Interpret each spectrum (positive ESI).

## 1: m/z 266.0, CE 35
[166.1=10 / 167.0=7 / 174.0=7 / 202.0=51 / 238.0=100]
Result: Reads as inorganic or metal-containing ion. This scan alone may not settle the call. Estimated probability 0.78. It comes off at 55.7 min.

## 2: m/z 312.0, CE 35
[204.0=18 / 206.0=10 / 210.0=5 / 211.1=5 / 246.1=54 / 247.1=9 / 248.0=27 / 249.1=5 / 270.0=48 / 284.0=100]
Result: Reads as inorganic or metal-containing ion. This scan alone may not settle the call. Estimated probability 0.78. It comes off at 55.7 min.

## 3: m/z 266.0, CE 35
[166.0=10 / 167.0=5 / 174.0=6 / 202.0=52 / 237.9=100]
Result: Reads as inorganic or metal-containing ion. This scan alone may not settle the call. Estimated probability 0.78. It comes off at 55.8 min.

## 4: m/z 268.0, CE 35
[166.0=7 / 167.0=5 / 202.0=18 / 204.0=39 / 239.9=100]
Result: Reads as inorganic or metal-containing ion. Estimated probability 0.80. It comes off at 55.8 min.

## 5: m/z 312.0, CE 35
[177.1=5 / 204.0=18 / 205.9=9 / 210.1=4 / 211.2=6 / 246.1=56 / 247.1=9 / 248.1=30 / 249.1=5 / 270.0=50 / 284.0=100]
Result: Reads as inorganic or metal-containing ion. This scan alone may not settle the call. Estimated probability 0.78. It comes off at 55.8 min.

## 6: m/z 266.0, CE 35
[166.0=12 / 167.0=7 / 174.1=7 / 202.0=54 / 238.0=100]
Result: Reads as inorganic or metal-containing ion. This scan alone may not settle the call. Estimated probability 0.78. It comes off at 55.8 min.

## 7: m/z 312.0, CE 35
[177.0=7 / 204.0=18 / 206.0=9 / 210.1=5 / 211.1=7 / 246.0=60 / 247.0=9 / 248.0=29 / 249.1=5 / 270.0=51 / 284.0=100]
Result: Reads as inorganic or metal-containing ion. This scan alone may not settle the call. Estimated probability 0.78. It comes off at 55.8 min.

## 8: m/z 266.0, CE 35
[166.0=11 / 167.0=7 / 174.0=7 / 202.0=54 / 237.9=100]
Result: Reads as inorganic or metal-containing ion. This scan alone may not settle the call. Estimated probability 0.78. It comes off at 55.8 min.

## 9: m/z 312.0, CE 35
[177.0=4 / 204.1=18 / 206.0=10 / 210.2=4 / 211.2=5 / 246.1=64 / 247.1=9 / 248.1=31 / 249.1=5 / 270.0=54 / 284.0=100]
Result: Reads as inorganic or metal-containing ion. This scan alone may not settle the call. Estimated probability 0.78. It comes off at 55.8 min.

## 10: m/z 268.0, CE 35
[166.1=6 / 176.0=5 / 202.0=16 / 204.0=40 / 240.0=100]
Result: Reads as inorganic or metal-containing ion. This scan alone may not settle the call. Estimated probability 0.78. It comes off at 55.8 min.

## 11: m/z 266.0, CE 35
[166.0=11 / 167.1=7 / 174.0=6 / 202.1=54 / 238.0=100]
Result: Reads as inorganic or metal-containing ion. This scan alone may not settle the call. Estimated probability 0.78. It comes off at 55.8 min.

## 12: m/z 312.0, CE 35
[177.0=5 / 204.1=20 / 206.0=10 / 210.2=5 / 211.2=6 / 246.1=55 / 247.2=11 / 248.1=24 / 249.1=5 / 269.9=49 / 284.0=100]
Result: Reads as inorganic or metal-containing ion. This scan alone may not settle the call. Estimated probability 0.78. It comes off at 55.9 min.

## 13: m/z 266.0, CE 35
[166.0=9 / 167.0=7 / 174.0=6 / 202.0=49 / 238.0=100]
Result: Reads as inorganic or metal-containing ion. This scan alone may not settle the call. Estimated probability 0.78. It comes off at 55.9 min.

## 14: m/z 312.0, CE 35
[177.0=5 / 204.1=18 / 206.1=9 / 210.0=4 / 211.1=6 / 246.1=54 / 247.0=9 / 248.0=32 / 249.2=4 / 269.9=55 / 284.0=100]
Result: Reads as inorganic or metal-containing ion. Estimated probability 0.80. It comes off at 55.9 min.

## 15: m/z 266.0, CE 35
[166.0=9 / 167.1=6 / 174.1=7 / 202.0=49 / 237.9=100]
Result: Reads as inorganic or metal-containing ion. Estimated probability 0.80. It comes off at 55.9 min.

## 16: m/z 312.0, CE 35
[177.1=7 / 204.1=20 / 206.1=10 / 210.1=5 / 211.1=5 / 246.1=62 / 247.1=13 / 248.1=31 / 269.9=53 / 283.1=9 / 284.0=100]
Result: Reads as inorganic or metal-containing ion. This scan alone may not settle the call. Estimated probability 0.78. It comes off at 55.9 min.

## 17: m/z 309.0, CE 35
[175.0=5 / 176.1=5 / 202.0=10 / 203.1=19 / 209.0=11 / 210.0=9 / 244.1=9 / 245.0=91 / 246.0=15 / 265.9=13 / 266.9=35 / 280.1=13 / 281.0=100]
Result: Reads as inorganic or metal-containing ion. This scan alone may not settle the call. Estimated probability 0.78. It comes off at 55.9 min.

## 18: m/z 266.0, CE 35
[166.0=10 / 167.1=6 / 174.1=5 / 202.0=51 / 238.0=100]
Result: Reads as inorganic or metal-containing ion. This scan alone may not settle the call. Estimated probability 0.78. It comes off at 55.9 min.

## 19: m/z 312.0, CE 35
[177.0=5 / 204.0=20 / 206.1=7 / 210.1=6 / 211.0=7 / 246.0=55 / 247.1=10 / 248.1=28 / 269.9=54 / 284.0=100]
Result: Reads as inorganic or metal-containing ion. This scan alone may not settle the call. Estimated probability 0.78. It comes off at 55.9 min.

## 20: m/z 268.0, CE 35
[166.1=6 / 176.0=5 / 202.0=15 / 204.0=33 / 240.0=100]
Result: Reads as inorganic or metal-containing ion. This scan alone may not settle the call. Estimated probability 0.78. It comes off at 55.9 min.

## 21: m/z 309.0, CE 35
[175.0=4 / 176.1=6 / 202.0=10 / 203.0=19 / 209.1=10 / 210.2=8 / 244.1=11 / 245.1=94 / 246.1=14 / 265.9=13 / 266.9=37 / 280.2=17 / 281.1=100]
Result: Reads as inorganic or metal-containing ion. This scan alone may not settle the call. Estimated probability 0.78. It comes off at 55.9 min.

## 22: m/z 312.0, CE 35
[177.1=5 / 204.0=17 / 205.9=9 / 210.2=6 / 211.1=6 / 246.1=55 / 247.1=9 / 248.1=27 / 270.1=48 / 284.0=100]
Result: Reads as inorganic or metal-containing ion. This scan alone may not settle the call. Estimated probability 0.78. It comes off at 56.0 min.

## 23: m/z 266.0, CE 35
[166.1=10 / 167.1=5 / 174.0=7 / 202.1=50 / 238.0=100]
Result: Reads as inorganic or metal-containing ion. This scan alone may not settle the call. Estimated probability 0.78. It comes off at 56.0 min.

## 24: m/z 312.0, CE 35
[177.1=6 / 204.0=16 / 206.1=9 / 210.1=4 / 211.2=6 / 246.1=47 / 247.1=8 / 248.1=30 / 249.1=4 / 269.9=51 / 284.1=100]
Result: Reads as inorganic or metal-containing ion. This scan alone may not settle the call. Estimated probability 0.78. It comes off at 56.0 min.

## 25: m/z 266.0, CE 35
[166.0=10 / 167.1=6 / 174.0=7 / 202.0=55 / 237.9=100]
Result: Reads as inorganic or metal-containing ion. This scan alone may not settle the call. Estimated probability 0.78. It comes off at 56.0 min.

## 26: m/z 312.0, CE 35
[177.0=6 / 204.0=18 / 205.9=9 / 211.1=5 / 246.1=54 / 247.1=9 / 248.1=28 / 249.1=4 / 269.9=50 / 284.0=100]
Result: Reads as inorganic or metal-containing ion. This scan alone may not settle the call. Estimated probability 0.78. It comes off at 56.0 min.

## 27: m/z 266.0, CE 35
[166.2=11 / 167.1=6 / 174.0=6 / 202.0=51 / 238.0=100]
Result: Reads as inorganic or metal-containing ion. This scan alone may not settle the call. Estimated probability 0.78. It comes off at 56.0 min.

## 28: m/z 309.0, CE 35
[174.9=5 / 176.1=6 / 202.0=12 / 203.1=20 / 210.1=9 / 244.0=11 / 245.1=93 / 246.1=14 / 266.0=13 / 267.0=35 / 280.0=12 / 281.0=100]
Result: Reads as inorganic or metal-containing ion. This scan alone may not settle the call. Estimated probability 0.78. It comes off at 56.0 min.

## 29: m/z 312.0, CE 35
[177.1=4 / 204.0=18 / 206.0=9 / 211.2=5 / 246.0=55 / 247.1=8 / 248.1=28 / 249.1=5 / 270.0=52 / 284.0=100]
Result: Reads as inorganic or metal-containing ion. This scan alone may not settle the call. Estimated probability 0.78. It comes off at 56.0 min.

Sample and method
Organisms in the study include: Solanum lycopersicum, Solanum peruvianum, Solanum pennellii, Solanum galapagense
Instrument: LTQ-FT (Thermo Fisher Scientific)
Sample metadata: tissue: fruit; organism: Solanum peruvianum; cultivar: LA0372
Dataset: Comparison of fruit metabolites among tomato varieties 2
